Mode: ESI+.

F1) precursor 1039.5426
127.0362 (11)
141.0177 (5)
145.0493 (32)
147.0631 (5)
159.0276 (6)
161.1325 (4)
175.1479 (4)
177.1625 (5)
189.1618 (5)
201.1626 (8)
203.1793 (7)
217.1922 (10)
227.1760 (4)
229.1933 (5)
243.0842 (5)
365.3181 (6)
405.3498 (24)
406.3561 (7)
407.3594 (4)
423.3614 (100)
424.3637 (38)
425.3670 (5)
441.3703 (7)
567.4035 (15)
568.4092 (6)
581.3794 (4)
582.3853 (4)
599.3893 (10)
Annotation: Likely 3-Rha(1-2)Ara(1-2)GluA-22-DDMP Soyasaponenol B (NMR), CC1=C(O)C(=O)CC(OC2CC(C)(C)CC3C4=CCC5C6(C)CCC(OC7OC(C(=O)O)C(O)C(O)C7OC7OCC(O)C(O)C7OC7OC(C)C(O)C(O)C7O)C(C)(CO)C6CCC5(C)C4(C)CCC23C)O1 or a close isomer (C53H82O20, [M+H]+). Class: Organooxygen compounds. Estimated probability 0.79. RT = 7.4 min.
Chance of each structure for C53H82O20 [M+H]+: 3-Rha(1-2)Ara(1-2)GluA-22-DDMP Soyasaponenol B (NMR), CC1=C(O)C(=O)CC(OC2CC(C)(C)CC3C4=CCC5C6(C)CCC(OC7OC(C(=O)O)C(O)C(O)C7OC7OCC(O)C(O)C7OC7OC(C)C(O)C(O)C7O)C(C)(CO)C6CCC5(C)C4(C)CCC23C)O1, p=0.79; none of these, p=0.21
Assigned peaks: m/z 141.0177 C6H5O4+; m/z 145.0493 C6H9O4+; m/z 159.0276 C6H7O5+; m/z 175.1479 C13H19+; m/z 177.1625 C13H21+; m/z 201.1626 C15H21+; m/z 203.1793 C15H23+; m/z 229.1933 C17H25+; m/z 243.0842 C11H15O6+; m/z 365.3181 C27H41+; m/z 405.3498 C30H45+; m/z 423.3614 C30H47O+; m/z 441.3703 C30H49O2+; m/z 581.3794 C36H53O6+; m/z 599.3893 C36H55O7+

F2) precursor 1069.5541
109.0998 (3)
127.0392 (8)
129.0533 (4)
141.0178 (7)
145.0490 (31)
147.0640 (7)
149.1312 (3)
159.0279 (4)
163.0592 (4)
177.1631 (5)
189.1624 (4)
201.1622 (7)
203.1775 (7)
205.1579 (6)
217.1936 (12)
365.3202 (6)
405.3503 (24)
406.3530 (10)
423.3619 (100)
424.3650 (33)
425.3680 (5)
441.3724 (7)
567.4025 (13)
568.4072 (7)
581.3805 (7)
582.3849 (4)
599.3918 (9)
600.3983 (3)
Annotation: Likely Soyasaponin bg, CC1=C(O)C(=O)CC(OC2CC(C)(C)CC3C4=CCC5C6(C)CCC(OC7OC(C(=O)O)C(O)C(O)C7OC7OC(CO)C(O)C(O)C7OC7OC(C)C(O)C(O)C7O)C(C)(CO)C6CCC5(C)C4(C)CCC23C)O1 or a close isomer (C54H84O21, [M+H]+). Estimated probability 0.72. RT = 7.3 min.
Chance of each structure for C54H84O21 [M+H]+: Soyasaponin bg, CC1=C(O)C(=O)CC(OC2CC(C)(C)CC3C4=CCC5C6(C)CCC(OC7OC(C(=O)O)C(O)C(O)C7OC7OC(CO)C(O)C(O)C7OC7OC(C)C(O)C(O)C7O)C(C)(CO)C6CCC5(C)C4(C)CCC23C)O1, p=0.72; none of these, p=0.28
Assigned peaks: m/z 127.0392 C6H7O3+; m/z 141.0178 C6H5O4+; m/z 145.0490 C6H9O4+; m/z 147.0640 C6H11O4+; m/z 159.0279 C6H7O5+; m/z 163.0592 C6H11O5+; m/z 177.1631 C13H21+; m/z 189.1624 C14H21+; m/z 201.1622 C15H21+; m/z 203.1775 C15H23+; m/z 205.1579 C14H21O+; m/z 217.1936 C16H25+; m/z 365.3202 C27H41+; m/z 405.3503 C30H45+; m/z 423.3619 C30H47O+; m/z 441.3724 C30H49O2+; m/z 599.3918 C36H55O7+

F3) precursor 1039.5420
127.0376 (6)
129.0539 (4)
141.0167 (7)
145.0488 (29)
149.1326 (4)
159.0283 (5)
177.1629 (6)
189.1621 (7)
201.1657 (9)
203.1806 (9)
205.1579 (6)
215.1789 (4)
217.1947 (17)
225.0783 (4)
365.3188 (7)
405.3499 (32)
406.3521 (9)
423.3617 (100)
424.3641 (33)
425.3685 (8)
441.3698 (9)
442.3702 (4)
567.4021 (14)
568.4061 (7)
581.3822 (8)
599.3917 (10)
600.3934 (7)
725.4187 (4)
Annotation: Likely 3-Rha(1-2)Ara(1-2)GluA-22-DDMP Soyasaponenol B (NMR), CC1=C(O)C(=O)CC(OC2CC(C)(C)CC3C4=CCC5C6(C)CCC(OC7OC(C(=O)O)C(O)C(O)C7OC7OCC(O)C(O)C7OC7OC(C)C(O)C(O)C7O)C(C)(CO)C6CCC5(C)C4(C)CCC23C)O1 or a close isomer (C53H82O20, [M+H]+). Class: Organooxygen compounds. Estimated probability 0.79. RT = 7.4 min.
Chance of each structure for C53H82O20 [M+H]+: 3-Rha(1-2)Ara(1-2)GluA-22-DDMP Soyasaponenol B (NMR), CC1=C(O)C(=O)CC(OC2CC(C)(C)CC3C4=CCC5C6(C)CCC(OC7OC(C(=O)O)C(O)C(O)C7OC7OCC(O)C(O)C7OC7OC(C)C(O)C(O)C7O)C(C)(CO)C6CCC5(C)C4(C)CCC23C)O1, p=0.79; none of these, p=0.21
Assigned peaks: m/z 127.0376 C6H7O3+; m/z 141.0167 C6H5O4+; m/z 145.0488 C6H9O4+; m/z 149.1326 C11H17+; m/z 159.0283 C6H7O5+; m/z 177.1629 C13H21+; m/z 189.1621 C14H21+; m/z 205.1579 C14H21O+; m/z 215.1789 C16H23+; m/z 217.1947 C16H25+; m/z 365.3188 C27H41+; m/z 405.3499 C30H45+; m/z 423.3617 C30H47O+; m/z 441.3698 C30H49O2+; m/z 581.3822 C36H53O6+; m/z 599.3917 C36H55O7+

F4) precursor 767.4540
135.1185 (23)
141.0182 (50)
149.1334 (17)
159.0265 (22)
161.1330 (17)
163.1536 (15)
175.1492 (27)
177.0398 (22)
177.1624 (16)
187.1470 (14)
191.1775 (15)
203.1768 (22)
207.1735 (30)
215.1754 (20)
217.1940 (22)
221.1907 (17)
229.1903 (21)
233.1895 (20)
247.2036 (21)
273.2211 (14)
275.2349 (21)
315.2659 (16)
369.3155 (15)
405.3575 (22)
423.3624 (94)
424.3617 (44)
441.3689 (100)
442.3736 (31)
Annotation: Likely Soyasaponin IV, CC1(C)CC(O)C2(C)CCC3(C)C(=CCC4C5(C)CCC(OC6OC(C(=O)O)C(O)C(O)C6OC6OCC(O)C(O)C6O)C(C)(CO)C5CCC43C)C2C1 or a close isomer (C41H66O13, [M+H]+). Estimated probability 0.82. RT = 7.1 min.
Chance of each structure for C41H66O13 [M+H]+: Soyasaponin IV, CC1(C)CC(O)C2(C)CCC3(C)C(=CCC4C5(C)CCC(OC6OC(C(=O)O)C(O)C(O)C6OC6OCC(O)C(O)C6O)C(C)(CO)C5CCC43C)C2C1, p=0.30; CC1(C)CC(O)C2(C)CCC3(C)C(=CCC4C5(C)CCC(OC6OC(C(=O)O)C(O)C(O)C6OC6OC(CO)C(O)C6O)C(C)(CO)C5CCC43C)C2C1, p=0.05; none of these, p=0.65
Assigned peaks: m/z 141.0182 C6H5O4+; m/z 161.1330 C12H17+; m/z 177.0398 C6H9O6+; m/z 177.1624 C13H21+; m/z 187.1470 C14H19+; m/z 207.1735 C14H23O+; m/z 217.1940 C16H25+; m/z 221.1907 C15H25O+; m/z 233.1895 C16H25O+; m/z 247.2036 C17H27O+; m/z 273.2211 C19H29O+; m/z 275.2349 C19H31O+; m/z 315.2659 C22H35O+; m/z 369.3155 C26H41O+; m/z 405.3575 C23H49O5+; m/z 423.3624 C30H47O+; m/z 441.3689 C30H49O2+

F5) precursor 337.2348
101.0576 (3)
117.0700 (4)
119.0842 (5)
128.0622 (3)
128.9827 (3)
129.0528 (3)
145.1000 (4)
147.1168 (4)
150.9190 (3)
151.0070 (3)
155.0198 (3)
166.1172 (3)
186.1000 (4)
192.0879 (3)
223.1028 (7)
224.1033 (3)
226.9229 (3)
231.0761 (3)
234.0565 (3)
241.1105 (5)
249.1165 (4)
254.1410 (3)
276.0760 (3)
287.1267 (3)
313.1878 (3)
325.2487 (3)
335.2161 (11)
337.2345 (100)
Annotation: By mass alone: 145.1000 C11H13+, 117.0700 C9H9+. RT = 7.7 min

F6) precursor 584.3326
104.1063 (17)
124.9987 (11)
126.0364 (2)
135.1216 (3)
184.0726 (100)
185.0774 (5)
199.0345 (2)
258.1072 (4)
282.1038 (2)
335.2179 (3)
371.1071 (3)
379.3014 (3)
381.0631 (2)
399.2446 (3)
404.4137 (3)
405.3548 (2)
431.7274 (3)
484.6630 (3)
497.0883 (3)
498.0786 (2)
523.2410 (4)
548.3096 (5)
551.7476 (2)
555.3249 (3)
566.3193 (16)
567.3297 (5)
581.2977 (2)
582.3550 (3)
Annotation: Likely formula C30H50NO8P ([M+H]+, ion C30H51NO8P+). Class: Glycerophospholipids. Estimated probability 0.86. RT = 7.4 min.
Assigned peaks: m/z 104.1063 C5H14NO+; m/z 124.9987 C2H6O4P+; m/z 184.0726 C5H15NO4P+; m/z 548.3096 C30H47NO6P+ (loss of 2 H2O); m/z 566.3193 C30H49NO7P+ (loss of H2O)

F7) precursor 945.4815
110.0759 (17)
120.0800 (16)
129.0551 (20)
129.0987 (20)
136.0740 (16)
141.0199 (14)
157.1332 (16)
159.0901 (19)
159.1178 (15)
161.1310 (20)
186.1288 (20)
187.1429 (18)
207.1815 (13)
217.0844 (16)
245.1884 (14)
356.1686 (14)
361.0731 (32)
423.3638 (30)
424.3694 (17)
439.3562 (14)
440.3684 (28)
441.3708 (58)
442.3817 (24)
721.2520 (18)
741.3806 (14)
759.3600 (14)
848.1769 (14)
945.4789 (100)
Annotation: By mass alone: 129.0551 C6H9O3+, 120.0800 C8H10N+. Possible markers: 120.0800 (phenylalanine immonium). RT = 7.5 min

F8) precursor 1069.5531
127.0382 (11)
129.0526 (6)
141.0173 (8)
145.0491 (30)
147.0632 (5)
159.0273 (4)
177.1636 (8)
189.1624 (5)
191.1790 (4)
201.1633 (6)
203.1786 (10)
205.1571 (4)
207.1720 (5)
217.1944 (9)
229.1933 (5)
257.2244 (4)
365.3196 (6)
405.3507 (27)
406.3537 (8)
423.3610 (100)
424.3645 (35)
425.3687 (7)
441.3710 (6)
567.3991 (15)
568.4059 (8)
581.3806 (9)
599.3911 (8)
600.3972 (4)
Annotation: Likely Soyasaponin bg, CC1=C(O)C(=O)CC(OC2CC(C)(C)CC3C4=CCC5C6(C)CCC(OC7OC(C(=O)O)C(O)C(O)C7OC7OC(CO)C(O)C(O)C7OC7OC(C)C(O)C(O)C7O)C(C)(CO)C6CCC5(C)C4(C)CCC23C)O1 or a close isomer (C54H84O21, [M+H]+). Estimated probability 0.71. RT = 7.3 min.
Chance of each structure for C54H84O21 [M+H]+: Soyasaponin bg, CC1=C(O)C(=O)CC(OC2CC(C)(C)CC3C4=CCC5C6(C)CCC(OC7OC(C(=O)O)C(O)C(O)C7OC7OC(CO)C(O)C(O)C7OC7OC(C)C(O)C(O)C7O)C(C)(CO)C6CCC5(C)C4(C)CCC23C)O1, p=0.71; none of these, p=0.29
Assigned peaks: m/z 127.0382 C6H7O3+; m/z 141.0173 C6H5O4+; m/z 145.0491 C6H9O4+; m/z 159.0273 C6H7O5+; m/z 177.1636 C13H21+; m/z 189.1624 C14H21+; m/z 201.1633 C15H21+; m/z 203.1786 C15H23+; m/z 205.1571 C14H21O+; m/z 217.1944 C16H25+; m/z 229.1933 C17H25+; m/z 365.3196 C27H41+; m/z 405.3507 C30H45+; m/z 423.3610 C30H47O+; m/z 441.3710 C30H49O2+; m/z 599.3911 C36H55O7+

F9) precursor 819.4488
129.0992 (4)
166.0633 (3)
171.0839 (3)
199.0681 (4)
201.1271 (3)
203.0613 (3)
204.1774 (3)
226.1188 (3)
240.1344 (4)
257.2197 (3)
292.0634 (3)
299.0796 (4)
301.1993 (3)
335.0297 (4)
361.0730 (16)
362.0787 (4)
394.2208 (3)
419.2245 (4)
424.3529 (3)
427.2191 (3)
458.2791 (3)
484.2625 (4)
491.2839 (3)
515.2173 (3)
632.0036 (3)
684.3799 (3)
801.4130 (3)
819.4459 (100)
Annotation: Tentative composition C42H68NaO14+. RT = 7.1 min

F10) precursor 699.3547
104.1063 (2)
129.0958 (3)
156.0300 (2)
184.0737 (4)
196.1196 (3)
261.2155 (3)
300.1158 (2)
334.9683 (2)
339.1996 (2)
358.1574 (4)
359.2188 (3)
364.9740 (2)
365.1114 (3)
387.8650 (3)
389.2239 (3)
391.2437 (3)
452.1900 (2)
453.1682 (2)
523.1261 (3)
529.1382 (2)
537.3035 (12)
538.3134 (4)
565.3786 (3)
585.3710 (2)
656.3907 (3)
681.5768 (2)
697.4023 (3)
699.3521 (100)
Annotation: Mass differences fit C6H10O5 to 537.3035. By mass alone: 104.1063 C5H14NO+. Possible markers: 104.1063 (choline). RT = 7.9 min

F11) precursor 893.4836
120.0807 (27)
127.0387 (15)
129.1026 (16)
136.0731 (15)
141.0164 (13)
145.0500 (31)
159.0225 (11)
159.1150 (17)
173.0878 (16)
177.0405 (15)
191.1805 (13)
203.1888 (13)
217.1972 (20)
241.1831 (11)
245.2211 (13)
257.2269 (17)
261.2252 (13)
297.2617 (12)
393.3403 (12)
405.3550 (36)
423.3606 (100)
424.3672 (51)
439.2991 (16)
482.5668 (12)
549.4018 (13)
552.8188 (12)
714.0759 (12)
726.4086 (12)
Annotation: By mass alone: 129.1026 C6H13N2O+, 120.0807 C8H10N+. Possible markers: 120.0807 (phenylalanine immonium). RT = 7.6 min

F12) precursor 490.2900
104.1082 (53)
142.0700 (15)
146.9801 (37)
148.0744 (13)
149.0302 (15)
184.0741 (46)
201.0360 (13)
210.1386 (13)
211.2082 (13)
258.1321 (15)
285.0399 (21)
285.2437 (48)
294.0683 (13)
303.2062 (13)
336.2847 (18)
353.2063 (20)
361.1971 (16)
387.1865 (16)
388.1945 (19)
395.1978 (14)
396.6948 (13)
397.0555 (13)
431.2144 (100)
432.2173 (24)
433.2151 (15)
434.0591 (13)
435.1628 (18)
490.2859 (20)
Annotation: Tentatively the lipid LPC 14:0 (C22H46NO7P, [M+Na]+). RT = 7.9 min

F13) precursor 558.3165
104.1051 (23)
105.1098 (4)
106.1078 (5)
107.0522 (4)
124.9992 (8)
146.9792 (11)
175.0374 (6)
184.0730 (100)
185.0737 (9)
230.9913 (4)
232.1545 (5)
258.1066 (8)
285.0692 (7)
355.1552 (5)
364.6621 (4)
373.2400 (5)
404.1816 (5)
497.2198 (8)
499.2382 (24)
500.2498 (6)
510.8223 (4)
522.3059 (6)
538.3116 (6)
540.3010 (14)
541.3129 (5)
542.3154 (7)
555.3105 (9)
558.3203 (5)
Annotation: Tentative composition C26H50NNaO8P+. Class: Glycerophospholipids. Another ion of the same compound would help confirm this. Estimated probability 0.90. RT = 7.1 min.
Assigned peaks: m/z 175.0374 C10H7O3+; m/z 232.1545 C11H22NO4+; m/z 499.2382 C23H41NaO8P+ (loss of C3H9N); m/z 540.3010 C26H48NNaO7P+ (loss of H2O); m/z 558.3203 C26H50NNaO8P+ precursor

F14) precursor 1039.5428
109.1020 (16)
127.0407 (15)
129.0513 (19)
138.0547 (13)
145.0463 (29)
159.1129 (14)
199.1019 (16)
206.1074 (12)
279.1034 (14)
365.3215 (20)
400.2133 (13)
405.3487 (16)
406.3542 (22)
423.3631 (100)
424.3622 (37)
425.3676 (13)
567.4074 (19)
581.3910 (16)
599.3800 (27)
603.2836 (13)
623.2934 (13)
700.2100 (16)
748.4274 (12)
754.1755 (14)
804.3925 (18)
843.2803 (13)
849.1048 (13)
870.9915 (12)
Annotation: Composition C53H83O20+; not identified further. This scan alone may not settle the call. Much of the strong signal is not assigned to this ion. RT = 7.6 min

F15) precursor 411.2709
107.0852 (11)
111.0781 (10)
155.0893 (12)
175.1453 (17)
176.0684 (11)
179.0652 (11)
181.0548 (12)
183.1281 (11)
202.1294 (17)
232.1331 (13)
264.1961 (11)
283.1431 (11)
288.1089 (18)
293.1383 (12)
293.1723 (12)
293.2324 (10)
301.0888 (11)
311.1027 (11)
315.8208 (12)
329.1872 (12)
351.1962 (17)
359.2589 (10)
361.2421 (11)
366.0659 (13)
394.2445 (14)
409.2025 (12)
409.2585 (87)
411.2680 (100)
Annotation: Mass differences fit NH3 to 394.2445. By mass alone: 107.0852 C8H11+. RT = 7.3 min

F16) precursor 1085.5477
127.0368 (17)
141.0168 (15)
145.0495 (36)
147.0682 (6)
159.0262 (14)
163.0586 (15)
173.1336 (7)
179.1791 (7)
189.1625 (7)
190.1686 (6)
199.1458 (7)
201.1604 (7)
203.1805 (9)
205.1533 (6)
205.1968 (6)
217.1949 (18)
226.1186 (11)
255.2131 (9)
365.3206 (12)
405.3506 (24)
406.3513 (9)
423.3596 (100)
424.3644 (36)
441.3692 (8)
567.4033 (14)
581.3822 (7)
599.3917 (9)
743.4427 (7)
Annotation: Tentatively CC1=C(O)C(=O)CC(OC2CC(C)(C)CC3C4=CCC5C6(C)CCC(OC7OC(C(=O)O)C(O)C(O)C7OC7OC(CO)C(O)C(O)C7OC7OC(CO)C(O)C(O)C7O)C(C)(CO)C6CCC5(C)C4(C)CCC23C)O1 or a related isomer (C54H84O22, [M+H]+). Class: Prenol lipids. Estimated probability 0.67. RT = 7.2 min.
Chance of each structure for C54H84O22 [M+H]+: CC1=C(O)C(=O)CC(OC2CC(C)(C)CC3C4=CCC5C6(C)CCC(OC7OC(C(=O)O)C(O)C(O)C7OC7OC(CO)C(O)C(O)C7OC7OC(CO)C(O)C(O)C7O)C(C)(CO)C6CCC5(C)C4(C)CCC23C)O1, p=0.67; CC1=C(O)C(=O)CC(OC23CCC(C)(C)CC2C2=CCC4C5(C)CCC(OC6OC(C(=O)O)C(O)C(O)C6OC6OC(CO)C(O)C(O)C6OC6OC(CO)C(O)C(O)C6O)C(C)(CO)C5CCC4(C)C2(C)CC3C)O1, p=0.07; none of these, p=0.26
Assigned peaks: m/z 141.0168 C6H5O4+; m/z 145.0495 C6H9O4+; m/z 163.0586 C6H11O5+; m/z 179.1791 C13H23+; m/z 189.1625 C14H21+; m/z 217.1949 C16H25+; m/z 226.1186 C12H18O4+•; m/z 365.3206 C27H41+; m/z 405.3506 C30H45+; m/z 423.3596 C30H47O+; m/z 441.3692 C30H49O2+; m/z 599.3917 C36H55O7+; m/z 743.4427 C35H67O16+

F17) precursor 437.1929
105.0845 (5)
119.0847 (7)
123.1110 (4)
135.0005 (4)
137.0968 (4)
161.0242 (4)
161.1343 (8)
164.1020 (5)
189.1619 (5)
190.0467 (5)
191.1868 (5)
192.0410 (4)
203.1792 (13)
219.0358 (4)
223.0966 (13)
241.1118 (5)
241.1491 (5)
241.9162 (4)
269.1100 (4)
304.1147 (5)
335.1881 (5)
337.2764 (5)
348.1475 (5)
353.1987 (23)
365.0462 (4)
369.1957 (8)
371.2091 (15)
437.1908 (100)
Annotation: Tentative composition C24H30NaO6+. Another ion of the same compound would help confirm this. RT = 7.8 min

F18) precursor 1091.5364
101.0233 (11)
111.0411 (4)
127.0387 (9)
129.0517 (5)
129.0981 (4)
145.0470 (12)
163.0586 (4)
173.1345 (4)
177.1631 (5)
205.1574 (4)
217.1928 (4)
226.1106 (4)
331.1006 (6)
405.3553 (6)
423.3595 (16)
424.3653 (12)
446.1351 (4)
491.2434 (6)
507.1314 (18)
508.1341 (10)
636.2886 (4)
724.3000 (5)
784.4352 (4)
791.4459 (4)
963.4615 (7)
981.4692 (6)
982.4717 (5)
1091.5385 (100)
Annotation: Tentatively Soyasaponin bg, CC1=C(O)C(=O)CC(OC2CC(C)(C)CC3C4=CCC5C6(C)CCC(OC7OC(C(=O)O)C(O)C(O)C7OC7OC(CO)C(O)C(O)C7OC7OC(C)C(O)C(O)C7O)C(C)(CO)C6CCC5(C)C4(C)CCC23C)O1 or a related isomer (C54H84O21, [M+Na]+). Estimated probability 0.60. RT = 7.3 min.
Chance of each structure for C54H84O21 [M+Na]+: Soyasaponin bg, CC1=C(O)C(=O)CC(OC2CC(C)(C)CC3C4=CCC5C6(C)CCC(OC7OC(C(=O)O)C(O)C(O)C7OC7OC(CO)C(O)C(O)C7OC7OC(C)C(O)C(O)C7O)C(C)(CO)C6CCC5(C)C4(C)CCC23C)O1, p=0.45; CC(=O)OC1C(C)OC(OC(=O)C23CCC(C)(C)CC2C2=CCC4C5(C)CCC(O)C(C)(C=O)C5CCC4(C)C2(C)CC3)C(O)C1OC1OC(CO)C(O)C1OC1OC(C)C(OC2OCC(O)C(O)C2O)C(O)C1O, p=0.04; none of these, p=0.51
Assigned peaks: m/z 101.0233 C4H5O3+; m/z 111.0411 C4H8NaO2+; m/z 127.0387 C6H7O3+; m/z 129.0517 C4H10NaO3+; m/z 145.0470 C4H10NaO4+; m/z 163.0586 C6H11O5+; m/z 177.1631 C13H21+; m/z 205.1574 C14H21O+; m/z 405.3553 C23H49O5+; m/z 424.3653 C28H49NaO+•; m/z 636.2886 C34H45NaO10+•; m/z 963.4615 C49H71O19+; m/z 1091.5385 C54H84NaO21+ precursor

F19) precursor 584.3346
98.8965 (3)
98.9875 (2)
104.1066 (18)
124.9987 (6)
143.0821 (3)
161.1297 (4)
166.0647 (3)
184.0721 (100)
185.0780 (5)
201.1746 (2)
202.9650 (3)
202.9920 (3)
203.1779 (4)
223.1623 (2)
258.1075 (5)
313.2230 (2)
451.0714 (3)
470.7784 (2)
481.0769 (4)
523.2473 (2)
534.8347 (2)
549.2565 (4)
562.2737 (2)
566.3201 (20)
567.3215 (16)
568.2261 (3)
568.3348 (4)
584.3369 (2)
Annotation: Likely formula C30H50NO8P ([M+H]+, ion C30H51NO8P+). Class: Glycerophospholipids. Estimated probability 0.90. RT = 7.4 min.
Assigned peaks: m/z 104.1066 C5H14NO+; m/z 124.9987 C2H6O4P+; m/z 184.0721 C5H15NO4P+; m/z 258.1075 C8H21NO6P+; m/z 566.3201 C30H49NO7P+ (loss of H2O); m/z 584.3369 C30H51NO8P+ precursor

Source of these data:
Source given for the study: Mus musculus
Instrument: maXis
Preparation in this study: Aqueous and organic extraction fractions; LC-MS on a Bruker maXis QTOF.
Sample: extract: aqueous; material: chow diet
Study: Mouse dataset
